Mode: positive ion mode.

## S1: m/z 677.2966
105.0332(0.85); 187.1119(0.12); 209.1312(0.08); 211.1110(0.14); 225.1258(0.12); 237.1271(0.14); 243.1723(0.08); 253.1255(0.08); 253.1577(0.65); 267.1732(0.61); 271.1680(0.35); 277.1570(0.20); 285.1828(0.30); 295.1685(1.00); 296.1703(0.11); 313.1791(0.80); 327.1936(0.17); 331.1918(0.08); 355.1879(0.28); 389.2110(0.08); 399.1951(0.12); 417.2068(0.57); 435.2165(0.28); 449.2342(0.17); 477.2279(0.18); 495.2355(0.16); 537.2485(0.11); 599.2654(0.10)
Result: Fragments: 313.1791 C20H25O3+, 295.1685 C20H23O2+, 253.1577 C18H21O+, 105.0332 C7H5O+. C38H45O11+; most likely C38H44O11 as [M+H]+. No structure assigned. Eluted at 7.5 min.

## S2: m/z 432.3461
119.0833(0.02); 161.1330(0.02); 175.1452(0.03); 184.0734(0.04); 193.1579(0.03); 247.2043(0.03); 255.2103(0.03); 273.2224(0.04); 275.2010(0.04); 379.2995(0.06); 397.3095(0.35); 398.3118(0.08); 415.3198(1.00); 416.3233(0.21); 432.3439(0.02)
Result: Best ion formula, uncertain: C27H46NO3+. Another ion of the same compound would help confirm this. Eluted at 7.5 min.

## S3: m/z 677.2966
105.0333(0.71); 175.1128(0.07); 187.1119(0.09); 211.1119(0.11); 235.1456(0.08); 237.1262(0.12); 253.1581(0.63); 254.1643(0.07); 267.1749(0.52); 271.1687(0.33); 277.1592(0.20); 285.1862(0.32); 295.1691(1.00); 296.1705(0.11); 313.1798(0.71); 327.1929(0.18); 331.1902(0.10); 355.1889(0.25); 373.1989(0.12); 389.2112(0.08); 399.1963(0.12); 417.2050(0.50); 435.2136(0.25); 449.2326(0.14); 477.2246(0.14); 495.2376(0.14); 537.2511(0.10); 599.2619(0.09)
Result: C38H45O11+; most likely C38H44O11 as [M+H]+. No structure assigned. Eluted at 7.5 min.

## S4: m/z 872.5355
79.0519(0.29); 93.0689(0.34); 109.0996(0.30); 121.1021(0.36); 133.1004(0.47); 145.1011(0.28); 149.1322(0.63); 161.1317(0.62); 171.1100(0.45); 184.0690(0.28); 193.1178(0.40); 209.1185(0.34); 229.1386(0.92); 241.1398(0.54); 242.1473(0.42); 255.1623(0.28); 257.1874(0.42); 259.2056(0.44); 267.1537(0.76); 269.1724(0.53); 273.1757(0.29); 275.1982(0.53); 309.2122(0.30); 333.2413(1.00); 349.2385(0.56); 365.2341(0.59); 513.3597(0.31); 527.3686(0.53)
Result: Fragments: 527.3686 C33H51O5+, 333.2413 C21H33O3+, 149.1322 C11H17+. Best ion formula, uncertain: C45H78NO15+. Eluted at 7.5 min.

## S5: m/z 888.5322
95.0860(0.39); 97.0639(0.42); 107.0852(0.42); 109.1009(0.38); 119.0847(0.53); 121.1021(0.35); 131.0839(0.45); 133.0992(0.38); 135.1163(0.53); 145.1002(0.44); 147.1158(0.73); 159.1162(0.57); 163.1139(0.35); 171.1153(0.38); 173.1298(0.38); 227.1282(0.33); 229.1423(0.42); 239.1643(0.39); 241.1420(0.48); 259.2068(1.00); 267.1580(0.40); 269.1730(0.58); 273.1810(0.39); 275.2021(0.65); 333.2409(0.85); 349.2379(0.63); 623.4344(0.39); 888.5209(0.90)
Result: Fragments with one fitting formula: 159.1162 C12H15+, 147.1158 C11H15+, 119.0847 C9H11+. Eluted at 7.5 min.

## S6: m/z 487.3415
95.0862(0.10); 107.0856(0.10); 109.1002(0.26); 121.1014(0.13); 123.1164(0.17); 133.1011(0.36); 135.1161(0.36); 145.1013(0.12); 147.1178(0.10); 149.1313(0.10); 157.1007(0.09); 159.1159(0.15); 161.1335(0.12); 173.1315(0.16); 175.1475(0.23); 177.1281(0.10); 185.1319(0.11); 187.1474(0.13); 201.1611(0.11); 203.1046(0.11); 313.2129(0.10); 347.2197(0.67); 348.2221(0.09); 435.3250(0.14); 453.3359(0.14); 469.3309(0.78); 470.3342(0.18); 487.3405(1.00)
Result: Fragment formulas: 347.2197 C21H31O4+, 175.1475 C13H19+, 135.1161 C10H15+, 133.1011 C10H13+, 123.1164 C9H15+, 109.1002 C8H13+. The ion is C30H47O5+. Eluted at 7.6 min.

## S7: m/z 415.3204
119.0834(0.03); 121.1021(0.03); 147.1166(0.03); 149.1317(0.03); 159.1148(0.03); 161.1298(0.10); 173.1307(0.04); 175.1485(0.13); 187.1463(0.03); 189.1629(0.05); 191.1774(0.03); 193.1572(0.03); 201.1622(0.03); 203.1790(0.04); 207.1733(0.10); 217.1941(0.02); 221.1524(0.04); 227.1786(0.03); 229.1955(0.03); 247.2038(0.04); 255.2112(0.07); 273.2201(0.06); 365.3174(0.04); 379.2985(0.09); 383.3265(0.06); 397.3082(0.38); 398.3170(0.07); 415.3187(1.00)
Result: Precursor loses H2O to 397.3082, 2 H2O to 379.2985. Main product ions: 397.3082 C27H41O2+, 379.2985 C27H39O+, 273.2201 C19H29O+, 207.1733 C14H23O+. C27H43O3+; most likely C27H42O3 as [M+H]+. No structure assigned. Eluted at 7.6 min.

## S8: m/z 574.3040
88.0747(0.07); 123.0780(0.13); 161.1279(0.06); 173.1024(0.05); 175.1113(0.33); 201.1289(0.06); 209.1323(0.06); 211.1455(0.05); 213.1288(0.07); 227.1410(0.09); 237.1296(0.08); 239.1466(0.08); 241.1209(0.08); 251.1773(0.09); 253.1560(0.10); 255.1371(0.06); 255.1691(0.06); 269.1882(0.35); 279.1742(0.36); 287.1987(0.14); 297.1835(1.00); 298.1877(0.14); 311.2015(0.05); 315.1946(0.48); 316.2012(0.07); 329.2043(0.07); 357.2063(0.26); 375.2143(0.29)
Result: Fragments with one fitting formula: 88.0747 C4H10NO+. Eluted at 7.6 min.

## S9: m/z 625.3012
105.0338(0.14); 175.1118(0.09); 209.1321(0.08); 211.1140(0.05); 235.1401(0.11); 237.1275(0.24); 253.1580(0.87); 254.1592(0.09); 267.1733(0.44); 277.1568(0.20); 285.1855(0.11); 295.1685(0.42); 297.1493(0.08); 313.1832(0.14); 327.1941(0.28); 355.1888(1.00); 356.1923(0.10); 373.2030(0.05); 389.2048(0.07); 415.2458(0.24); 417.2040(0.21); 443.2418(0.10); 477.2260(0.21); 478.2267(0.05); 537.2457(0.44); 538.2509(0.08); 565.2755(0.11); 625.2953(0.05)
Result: C35H45O10+; most likely C35H44O10 as [M+H]+. No structure assigned. Eluted at 7.6 min.

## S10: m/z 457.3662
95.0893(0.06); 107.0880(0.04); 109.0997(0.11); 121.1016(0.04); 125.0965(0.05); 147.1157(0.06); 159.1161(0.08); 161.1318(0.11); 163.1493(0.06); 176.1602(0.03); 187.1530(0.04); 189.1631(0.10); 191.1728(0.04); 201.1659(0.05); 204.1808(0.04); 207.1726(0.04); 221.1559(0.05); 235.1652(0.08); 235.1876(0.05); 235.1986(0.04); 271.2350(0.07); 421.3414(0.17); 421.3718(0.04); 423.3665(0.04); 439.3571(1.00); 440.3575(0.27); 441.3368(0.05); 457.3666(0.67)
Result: The ion is C30H49O3+. This scan alone may not settle the call. Eluted at 7.6 min.

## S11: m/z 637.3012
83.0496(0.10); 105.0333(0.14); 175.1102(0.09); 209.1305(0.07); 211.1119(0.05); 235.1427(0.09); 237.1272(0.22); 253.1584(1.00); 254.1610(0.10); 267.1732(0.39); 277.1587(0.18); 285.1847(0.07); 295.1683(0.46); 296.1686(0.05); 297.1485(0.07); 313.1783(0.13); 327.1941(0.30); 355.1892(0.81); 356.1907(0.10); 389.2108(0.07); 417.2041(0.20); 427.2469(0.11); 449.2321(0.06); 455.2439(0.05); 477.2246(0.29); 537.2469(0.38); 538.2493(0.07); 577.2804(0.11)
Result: C36H45O10+; most likely C36H44O10 as [M+H]+. No structure assigned. Eluted at 7.7 min.

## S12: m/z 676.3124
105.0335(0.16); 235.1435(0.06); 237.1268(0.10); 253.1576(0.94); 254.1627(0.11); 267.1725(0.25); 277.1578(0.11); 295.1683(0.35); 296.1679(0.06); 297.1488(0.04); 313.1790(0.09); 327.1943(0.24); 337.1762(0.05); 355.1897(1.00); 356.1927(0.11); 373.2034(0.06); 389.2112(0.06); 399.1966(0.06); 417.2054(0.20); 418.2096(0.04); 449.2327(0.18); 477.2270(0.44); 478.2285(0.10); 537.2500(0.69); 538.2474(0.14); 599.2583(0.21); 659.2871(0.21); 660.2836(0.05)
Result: Best ion formula, uncertain: C38H46NO10+. Eluted at 7.7 min.

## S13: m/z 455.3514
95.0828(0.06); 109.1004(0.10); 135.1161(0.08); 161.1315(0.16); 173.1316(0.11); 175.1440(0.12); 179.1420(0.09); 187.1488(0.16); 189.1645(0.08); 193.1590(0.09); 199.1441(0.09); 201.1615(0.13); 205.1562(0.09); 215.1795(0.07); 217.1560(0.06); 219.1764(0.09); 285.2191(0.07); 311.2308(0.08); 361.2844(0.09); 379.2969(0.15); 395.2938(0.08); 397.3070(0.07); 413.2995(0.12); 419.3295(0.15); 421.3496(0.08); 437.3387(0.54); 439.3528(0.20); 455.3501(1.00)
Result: Precursor loses H2O to 437.3387, 2 H2O to 419.3295. Fragments: 437.3387 C30H45O2+, 419.3295 C30H43O+. The ion is C30H47O3+. Eluted at 7.7 min.

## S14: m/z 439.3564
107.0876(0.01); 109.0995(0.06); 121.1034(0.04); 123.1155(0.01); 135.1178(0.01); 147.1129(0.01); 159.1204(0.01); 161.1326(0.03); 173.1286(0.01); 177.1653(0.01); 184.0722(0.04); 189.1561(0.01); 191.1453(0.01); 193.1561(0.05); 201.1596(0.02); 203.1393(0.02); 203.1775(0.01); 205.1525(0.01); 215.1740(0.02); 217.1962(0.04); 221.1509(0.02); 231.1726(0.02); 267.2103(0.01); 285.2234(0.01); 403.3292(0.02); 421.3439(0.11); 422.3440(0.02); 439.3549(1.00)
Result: Precursor loses H2O to 421.3439. Fragments with one fitting formula: 123.1155 C9H15+. Eluted at 7.7 min.

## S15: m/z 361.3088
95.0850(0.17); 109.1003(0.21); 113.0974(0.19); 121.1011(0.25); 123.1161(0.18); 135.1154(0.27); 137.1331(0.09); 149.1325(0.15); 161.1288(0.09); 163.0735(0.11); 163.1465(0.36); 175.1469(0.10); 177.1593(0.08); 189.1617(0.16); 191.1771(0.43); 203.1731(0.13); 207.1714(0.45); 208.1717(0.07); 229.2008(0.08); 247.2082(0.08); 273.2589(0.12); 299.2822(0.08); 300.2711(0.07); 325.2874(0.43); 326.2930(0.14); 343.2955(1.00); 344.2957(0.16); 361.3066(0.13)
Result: Precursor loses 2 H2O to 325.2874. The ion is C24H41O2+. Another ion of the same compound would help confirm this. Eluted at 7.7 min.

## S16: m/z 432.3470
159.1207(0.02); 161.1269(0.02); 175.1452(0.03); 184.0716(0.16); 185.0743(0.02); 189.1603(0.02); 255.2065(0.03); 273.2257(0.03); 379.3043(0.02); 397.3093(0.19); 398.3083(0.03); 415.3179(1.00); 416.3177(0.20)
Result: Precursor loses NH3 to 415.3179, H2O + NH3 to 397.3093. Candidate ion formulas, none certain: C27H46NO3+ (38% of fragment height). Under C27H46NO3+: peaks explained: 415.3179 C27H43O3+, 397.3093 C27H41O2+. Eluted at 7.7 min.

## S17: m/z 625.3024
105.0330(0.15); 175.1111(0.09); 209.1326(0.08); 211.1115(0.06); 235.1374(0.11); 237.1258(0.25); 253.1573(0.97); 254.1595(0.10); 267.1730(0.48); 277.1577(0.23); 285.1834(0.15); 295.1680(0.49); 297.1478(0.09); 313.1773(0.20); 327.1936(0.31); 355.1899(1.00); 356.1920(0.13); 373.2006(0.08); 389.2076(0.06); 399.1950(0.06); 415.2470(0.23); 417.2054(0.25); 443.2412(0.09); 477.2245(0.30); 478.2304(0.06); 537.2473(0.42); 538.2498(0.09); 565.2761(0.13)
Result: Fragment formulas: 537.2473 C31H37O8+, 295.1680 C20H23O2+, 267.1730 C19H23O+, 253.1573 C18H21O+. C35H45O10+; most likely C35H44O10 as [M+H]+. No structure assigned. Eluted at 7.7 min.

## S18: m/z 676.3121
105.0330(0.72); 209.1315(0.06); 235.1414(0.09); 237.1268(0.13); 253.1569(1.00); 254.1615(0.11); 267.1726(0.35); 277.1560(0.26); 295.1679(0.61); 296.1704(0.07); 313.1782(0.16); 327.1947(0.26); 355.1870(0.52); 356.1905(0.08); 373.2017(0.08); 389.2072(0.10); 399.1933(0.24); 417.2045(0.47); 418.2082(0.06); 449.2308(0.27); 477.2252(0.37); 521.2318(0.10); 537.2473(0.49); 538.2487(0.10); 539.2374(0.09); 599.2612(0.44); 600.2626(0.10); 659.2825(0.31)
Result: Precursor loses NH3 to 659.2825. Fragments: 599.2612 C36H39O8+, 417.2045 C27H29O4+, 355.1870 C22H27O4+, 295.1679 C20H23O2+, 253.1569 C18H21O+, 105.0330 C7H5O+. Best ion formula, uncertain: C38H46NO10+. Eluted at 7.7 min.

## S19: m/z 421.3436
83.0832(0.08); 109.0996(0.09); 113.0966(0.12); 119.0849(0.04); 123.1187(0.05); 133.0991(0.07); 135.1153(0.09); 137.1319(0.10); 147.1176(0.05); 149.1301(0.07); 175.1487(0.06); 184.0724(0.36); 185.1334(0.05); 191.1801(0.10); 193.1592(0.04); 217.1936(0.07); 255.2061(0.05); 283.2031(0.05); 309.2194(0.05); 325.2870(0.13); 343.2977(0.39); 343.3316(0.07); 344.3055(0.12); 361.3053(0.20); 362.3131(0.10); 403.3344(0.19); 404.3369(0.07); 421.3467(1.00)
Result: Fragments with one fitting formula: 137.1319 C10H17+, 135.1153 C10H15+, 119.0849 C9H11+. Eluted at 7.8 min.

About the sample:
Sample origin: Euphorbia acanthothamnos
Instrument: maXis
Setting: botanical garden greenhouse
Material: whole plant, pooled specimens
Extract: ethyl acetate then acetonitrile
Method: LC-MS/MS reverse phase C18, ESI positive, qTOF maXis II
Project: Metabolomic profiles of 43 Euphorbia species
